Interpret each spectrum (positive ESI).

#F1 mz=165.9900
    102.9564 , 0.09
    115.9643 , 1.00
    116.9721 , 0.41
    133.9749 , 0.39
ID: Likely inorganic or metal-containing ion. Elutes at 489 s.

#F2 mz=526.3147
    57.0704 , 0.21 C4H9+
    60.0448 , 0.08 C2H6NO+
    71.0860 , 0.15 C5H11+
    81.0702 , 0.10 C6H9+
    83.0858 , 0.04 C6H11+
    85.1013 , 0.09 C6H13+
    86.0965 , 0.04 C5H12N+
    88.0395 , 0.64 C3H6NO2+
    95.0857 , 0.14 C7H11+
    97.1015 , 0.08 C7H13+
    98.9844 , 0.16 H4O4P+
    104.1070 , 0.17 C5H14NO+
    105.1105 , 0.07
    106.0500 , 0.40 C3H8NO3+
    155.0105 , 0.33 C3H8O5P+
    173.0215 , 0.09 C3H10O6P+
    184.0732 , 0.22 C5H15NO4P+
    185.0766 , 0.05
    341.3056 , 1.00 C21H41O3+ loss of C3H8NO6P
    342.3075 , 0.08
    354.3009 , 0.11 C21H40NO3+ loss of C3H9O6P
ID: A weak lead: LPS 18:0, C24H48NO9P, [M+H]+. Elutes at 485 s.

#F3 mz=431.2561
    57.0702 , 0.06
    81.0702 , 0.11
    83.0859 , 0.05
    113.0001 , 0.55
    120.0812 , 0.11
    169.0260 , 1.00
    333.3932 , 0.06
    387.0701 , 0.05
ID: Tentative composition C24H35N2O5+. A better scan would help confirm this. Elutes at 489 s.

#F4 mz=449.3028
    98.9845 , 0.36 H4O4P+
    155.0105 , 0.85 C3H8O5P+
    183.0420 , 1.00 C5H12O5P+
ID: Tentative composition C23H46O6P+. A better scan would help confirm this. Elutes at 497 s.

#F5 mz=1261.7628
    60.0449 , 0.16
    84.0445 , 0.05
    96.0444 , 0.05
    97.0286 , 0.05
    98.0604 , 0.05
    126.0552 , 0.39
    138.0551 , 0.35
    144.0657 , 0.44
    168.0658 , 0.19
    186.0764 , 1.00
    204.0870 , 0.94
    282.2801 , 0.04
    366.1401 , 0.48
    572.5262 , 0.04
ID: Fragments with one fitting formula: 168.0658 C8H10NO3+, 144.0657 C6H10NO3+, 138.0551 C7H8NO2+, 126.0552 C6H8NO2+, 97.0286 C5H5O2+, 96.0444 C5H6NO+, 84.0445 C4H6NO+, 60.0449 C2H6NO+. No confident formula. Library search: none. Elutes at 494 s.

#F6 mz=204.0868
    60.0449 , 0.16 C2H6NO+ loss of C6H8O4
    72.9375 , 0.05
    84.0446 , 0.23 C4H6NO+ loss of C4H8O4
    96.0444 , 0.22 C5H6NO+ loss of C3H8O4
    97.0284 , 0.09 C5H5O2+ loss of C3H9NO3
    98.0600 , 0.18 C5H8NO+ loss of C3H6O4
    112.9669 , 0.14
    113.9639 , 1.00
    126.0551 , 0.58 C6H8NO2+ loss of C2H6O3
    127.0391 , 0.05 C6H7O3+ loss of C2H7NO2
    130.9778 , 0.08
    131.9743 , 0.57
    138.0552 , 0.53 C7H8NO2+ loss of CH6O3
    144.0658 , 0.55 C6H10NO3+ loss of C2H4O2
    154.9908 , 0.11
    186.0762 , 0.11 C8H12NO4+ loss of H2O
ID: [M+H-H2O]+ of C8H15NO6; best candidate, uncertain: N-acetylglucosamine, CC(=O)NC1C(O)OC(CO)C(O)C1O. Likely class: Organooxygen compounds. Elutes at 494 s.
Chance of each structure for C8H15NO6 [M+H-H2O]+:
- N-acetylglucosamine, CC(=O)NC1C(O)OC(CO)C(O)C1O (0.66)
- N-Acetyl-D-Mannosamine, CC(=O)NC(C=O)C(O)C(O)C(O)CO (0.05)
- none of these (0.29)

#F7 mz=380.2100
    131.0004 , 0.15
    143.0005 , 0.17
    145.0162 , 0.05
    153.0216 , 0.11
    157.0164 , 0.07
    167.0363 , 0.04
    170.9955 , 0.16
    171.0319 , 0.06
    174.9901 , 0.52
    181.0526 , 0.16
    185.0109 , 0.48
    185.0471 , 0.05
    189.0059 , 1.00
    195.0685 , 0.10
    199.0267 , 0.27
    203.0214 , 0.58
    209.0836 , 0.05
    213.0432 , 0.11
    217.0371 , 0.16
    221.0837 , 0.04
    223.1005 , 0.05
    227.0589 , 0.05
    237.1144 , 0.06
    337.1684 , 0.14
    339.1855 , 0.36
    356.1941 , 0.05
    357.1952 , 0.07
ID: Likely metal adduct ion. Elutes at 492 s.

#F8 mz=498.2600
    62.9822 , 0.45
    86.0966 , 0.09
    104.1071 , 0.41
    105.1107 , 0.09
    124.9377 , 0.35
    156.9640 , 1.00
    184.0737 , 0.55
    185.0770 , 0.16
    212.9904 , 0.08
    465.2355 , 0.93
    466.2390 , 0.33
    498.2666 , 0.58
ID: Fragments with one fitting formula: 104.1071 C5H14NO+, 86.0966 C5H12N+. Often a marker: 104.1071 (choline); isomers are possible. No confident formula. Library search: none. Elutes at 484 s.

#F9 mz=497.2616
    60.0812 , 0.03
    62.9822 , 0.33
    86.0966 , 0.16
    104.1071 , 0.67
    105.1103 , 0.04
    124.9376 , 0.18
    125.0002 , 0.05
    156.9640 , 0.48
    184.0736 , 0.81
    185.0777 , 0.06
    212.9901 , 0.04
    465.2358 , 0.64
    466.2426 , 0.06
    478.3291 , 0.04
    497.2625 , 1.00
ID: Precursor loses CH4O to 465.2358. Fragments with one fitting formula: 104.1071 C5H14NO+, 86.0966 C5H12N+. Often a marker: 104.1071 (choline); isomers are possible. No confident formula. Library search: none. Elutes at 485 s.

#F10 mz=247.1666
    67.0547 , 0.05 C5H7+ loss of C7H12N6
    95.0854 , 0.05 C7H11+ loss of C5H8N6
    124.0870 , 1.00 C6H10N3+ loss of C6H9N3
    135.1172 , 0.05
ID: Tentative composition C12H19N6+. A better scan would help confirm this. Elutes at 497 s.

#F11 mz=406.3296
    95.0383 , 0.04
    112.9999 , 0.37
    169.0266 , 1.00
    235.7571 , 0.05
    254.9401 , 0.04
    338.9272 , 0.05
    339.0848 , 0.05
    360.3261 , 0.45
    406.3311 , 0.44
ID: Tentative composition C23H45NNaO3+. A better scan would help confirm this. Elutes at 490 s.

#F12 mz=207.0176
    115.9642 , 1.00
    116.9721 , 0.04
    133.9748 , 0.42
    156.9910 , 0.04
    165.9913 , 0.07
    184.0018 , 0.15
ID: Likely inorganic or metal-containing ion. A better scan would help confirm this. Elutes at 486 s.

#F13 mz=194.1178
    58.0657 , 0.19 C3H8N+ loss of C8H8O2
    107.0492 , 0.04 C7H7O+ loss of C4H9NO
    135.0443 , 0.58 C8H7O2+ loss of C3H9N
    194.1178 , 1.00 C11H16NO2+ (precursor)
ID: [M]+ of C11H16NO2; best candidate, uncertain: (4-carboxyphenyl)methyl-trimethylazanium, C[N+](C)(C)Cc1ccc(C(=O)O)cc1. Elutes at 483 s.
Chance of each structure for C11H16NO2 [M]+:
- (4-carboxyphenyl)methyl-trimethylazanium, C[N+](C)(C)Cc1ccc(C(=O)O)cc1 (0.58)
- (3-carboxyphenyl)methyl-trimethylazanium, C[N+](C)(C)Cc1cccc(C(=O)O)c1 (0.06)
- none of these (0.36)

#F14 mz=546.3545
    86.0968 , 0.22 C5H12N+
    104.1072 , 1.00 C5H14NO+
    104.8503 , 0.05
    113.9388 , 0.05
    129.9731 , 0.05
    146.9818 , 0.22 C2H5NaO4P+
    166.0490 , 0.05
    184.0734 , 0.28
    341.3056 , 0.11 C21H41O3+
    487.2810 , 0.41 C23H45NaO7P+ loss of C3H9N
    546.3463 , 0.08
ID: Likely formula C26H54NO7P ([M+Na]+, ion C26H54NNaO7P+). Likely class: Glycerophospholipids. Elutes at 478 s.

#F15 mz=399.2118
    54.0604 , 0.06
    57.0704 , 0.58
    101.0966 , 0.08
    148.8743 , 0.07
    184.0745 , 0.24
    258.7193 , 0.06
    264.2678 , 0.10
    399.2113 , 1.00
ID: Fragments with one fitting formula: 101.0966 C6H13O+, 57.0704 C4H9+. No confident formula. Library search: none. Elutes at 479 s.

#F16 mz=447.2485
    60.0795 , 0.05
    98.9843 , 0.13
    109.1010 , 0.08 C8H13+
    134.9821 , 0.39 CH5NaO4P+
    155.0109 , 0.37
    183.0419 , 0.48
    206.0124 , 0.07
    207.9305 , 0.08
    209.0188 , 0.07 C4H11NaO6P+
    214.8685 , 0.07
    313.2764 , 0.26
    447.2491 , 1.00 C20H41NaO7P+ (precursor)
ID: [M+Na]+ of C20H41O7P; a weak lead is CCCCCCCCCCCCCCCC(=O)OCC(O)COP(=O)(O)OC or something close to it. Likely class: Glycerophospholipids. Elutes at 478 s.
Chance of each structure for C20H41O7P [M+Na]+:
- CCCCCCCCCCCCCCCC(=O)OCC(O)COP(=O)(O)OC (0.60)
- CCCCCCCCCCCCCCC(=O)OCC(COP(=O)(O)OC)OC (in silico) (0.03)
- none of these (0.37)

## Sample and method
Organism or sample type: Mus musculus
Instrument: Q Exactive
Method: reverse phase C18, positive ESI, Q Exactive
Extract: methanol-water (1:1)
Dataset: ABX 3D Mouse Plates 1-16
